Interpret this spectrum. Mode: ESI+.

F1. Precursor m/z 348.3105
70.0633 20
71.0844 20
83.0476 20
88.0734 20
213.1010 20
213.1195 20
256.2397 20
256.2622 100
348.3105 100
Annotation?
Composition C19H42NO4+; not identified further. This scan alone may not settle the call. Confidence 0.95. Eluted at 109 s.
Chance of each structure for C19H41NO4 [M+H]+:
- CCCCCCCCCCCCN(CCO)CCOCC(O)CO (in silico) 11%
- other 89%

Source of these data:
Organism: Homo sapiens
Mass spectrometer: ABI Sciex 6600 TripleTOF
This injection: genotype: wild type; material: Cultured cells; strain: PLC/PRF/5 (PLC) hepatocellular carcinoma cell line; chromatography: HILIC; ACQUITY UPLC BEH Amide (100 x 2.1mm,1.7um)
Dataset: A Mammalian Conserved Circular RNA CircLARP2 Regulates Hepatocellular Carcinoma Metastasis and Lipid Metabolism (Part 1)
